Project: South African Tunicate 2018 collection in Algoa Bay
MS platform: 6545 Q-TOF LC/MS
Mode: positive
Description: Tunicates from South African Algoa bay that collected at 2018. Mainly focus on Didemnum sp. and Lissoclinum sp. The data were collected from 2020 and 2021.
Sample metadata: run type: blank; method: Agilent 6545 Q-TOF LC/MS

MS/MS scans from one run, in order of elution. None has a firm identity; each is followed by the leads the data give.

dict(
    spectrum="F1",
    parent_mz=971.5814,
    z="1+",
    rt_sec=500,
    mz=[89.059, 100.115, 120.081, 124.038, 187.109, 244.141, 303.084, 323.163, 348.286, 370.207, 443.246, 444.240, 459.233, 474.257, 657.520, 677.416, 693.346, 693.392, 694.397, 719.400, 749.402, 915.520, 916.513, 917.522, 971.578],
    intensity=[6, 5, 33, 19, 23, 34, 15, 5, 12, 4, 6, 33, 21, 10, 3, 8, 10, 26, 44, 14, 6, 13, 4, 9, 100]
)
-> Neutral losses: C4H8 to 915.520. Small ions: 120.081 C8H10N+, 89.059 C4H9O2+. Commonly read as 120.081 (phenylalanine immonium), though other structures fit.

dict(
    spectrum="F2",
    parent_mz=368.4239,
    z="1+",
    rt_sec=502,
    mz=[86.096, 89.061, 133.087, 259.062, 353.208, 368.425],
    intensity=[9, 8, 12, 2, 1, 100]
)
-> Tentative composition C25H54N+. This scan alone may not settle the call.

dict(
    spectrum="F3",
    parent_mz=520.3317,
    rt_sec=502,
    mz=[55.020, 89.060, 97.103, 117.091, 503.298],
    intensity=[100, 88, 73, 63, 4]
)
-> Tentative composition C22H50NO12+. Some main peaks are unassigned, so the spectrum may be mixed.

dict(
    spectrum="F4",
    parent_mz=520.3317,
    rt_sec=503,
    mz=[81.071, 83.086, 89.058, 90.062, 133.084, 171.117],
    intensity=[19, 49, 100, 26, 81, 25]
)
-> Fragments: 171.117 C13H15+, 83.086 C6H11+, 81.071 C6H9+. Tentative composition C22H50NO12+. Some main peaks are unassigned, so the spectrum may be mixed.

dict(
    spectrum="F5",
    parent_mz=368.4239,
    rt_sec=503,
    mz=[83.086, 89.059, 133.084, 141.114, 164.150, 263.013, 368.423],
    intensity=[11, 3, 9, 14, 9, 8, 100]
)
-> Tentative composition C25H54N+. This scan alone may not settle the call.

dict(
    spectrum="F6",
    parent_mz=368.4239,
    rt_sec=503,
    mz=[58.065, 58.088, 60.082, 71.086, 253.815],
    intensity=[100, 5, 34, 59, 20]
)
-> Peaks explained: 71.086 C5H11+, 58.065 C3H8N+. Tentative composition C25H54N+. Likely class: Organonitrogen compounds.
Candidates for C25H54N [M]+, with the chance of each: methyltrioctylammonium, CCCCCCCC[N+](C)(CCCCCCCC)CCCCCCCC (0.25) | something else (0.75)

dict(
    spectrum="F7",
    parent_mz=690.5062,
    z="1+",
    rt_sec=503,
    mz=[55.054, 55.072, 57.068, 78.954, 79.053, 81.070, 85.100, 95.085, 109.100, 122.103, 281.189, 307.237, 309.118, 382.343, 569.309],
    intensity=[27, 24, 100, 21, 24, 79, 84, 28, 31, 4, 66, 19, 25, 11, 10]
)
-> Tentative composition C37H73NO8P+.

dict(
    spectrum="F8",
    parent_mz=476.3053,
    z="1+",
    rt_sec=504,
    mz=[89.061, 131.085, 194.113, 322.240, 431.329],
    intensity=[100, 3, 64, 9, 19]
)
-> Tentative composition C20H46NO11+. Some main peaks are unassigned, so the spectrum may be mixed.

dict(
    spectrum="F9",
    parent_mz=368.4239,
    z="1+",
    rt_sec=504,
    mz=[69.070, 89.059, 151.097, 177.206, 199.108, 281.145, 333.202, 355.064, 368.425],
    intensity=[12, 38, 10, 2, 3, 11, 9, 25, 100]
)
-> Tentative composition C25H54N+. This scan alone may not settle the call.

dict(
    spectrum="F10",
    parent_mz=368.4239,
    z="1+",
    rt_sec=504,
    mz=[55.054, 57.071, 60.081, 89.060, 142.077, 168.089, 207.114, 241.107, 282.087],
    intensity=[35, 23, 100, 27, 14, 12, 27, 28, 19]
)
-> Tentative composition C25H54N+. This scan alone may not settle the call.

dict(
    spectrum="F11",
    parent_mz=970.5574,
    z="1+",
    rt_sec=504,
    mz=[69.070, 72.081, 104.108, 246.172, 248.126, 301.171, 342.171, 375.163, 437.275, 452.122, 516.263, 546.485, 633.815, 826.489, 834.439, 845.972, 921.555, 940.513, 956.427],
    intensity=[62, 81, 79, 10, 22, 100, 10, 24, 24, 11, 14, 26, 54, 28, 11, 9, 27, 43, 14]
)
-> Small ions: 104.108 C5H14NO+, 72.081 C4H10N+, 69.070 C5H9+. Commonly read as 104.108 (choline), though other structures fit.

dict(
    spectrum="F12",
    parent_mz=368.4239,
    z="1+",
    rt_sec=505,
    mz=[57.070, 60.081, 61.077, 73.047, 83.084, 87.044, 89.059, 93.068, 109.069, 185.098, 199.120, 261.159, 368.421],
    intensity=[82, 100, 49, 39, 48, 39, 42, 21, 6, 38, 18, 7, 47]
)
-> Tentative composition C25H54N+. This scan alone may not settle the call. Some main peaks are unassigned, so the spectrum may be mixed.

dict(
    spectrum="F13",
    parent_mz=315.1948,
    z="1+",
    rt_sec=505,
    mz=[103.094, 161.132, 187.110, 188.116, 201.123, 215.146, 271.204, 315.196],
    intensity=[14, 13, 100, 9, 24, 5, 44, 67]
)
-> Neutral losses: CO2 to 271.204. Tentative composition C20H27O3+.

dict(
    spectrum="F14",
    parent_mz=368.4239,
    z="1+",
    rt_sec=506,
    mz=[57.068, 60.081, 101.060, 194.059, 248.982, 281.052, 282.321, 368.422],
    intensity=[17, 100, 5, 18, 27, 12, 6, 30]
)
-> Tentative composition C25H54N+. This scan alone may not settle the call.
Candidates for C25H54N [M]+, with the chance of each: docosyl(trimethyl)azanium, CCCCCCCCCCCCCCCCCCCCCC[N+](C)(C)C (0.30) | something else (0.70)

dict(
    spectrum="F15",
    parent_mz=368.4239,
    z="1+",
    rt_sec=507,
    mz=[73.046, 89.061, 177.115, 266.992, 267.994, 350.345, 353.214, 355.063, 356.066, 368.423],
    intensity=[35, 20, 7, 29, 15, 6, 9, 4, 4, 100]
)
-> Tentative composition C25H54N+. This scan alone may not settle the call.
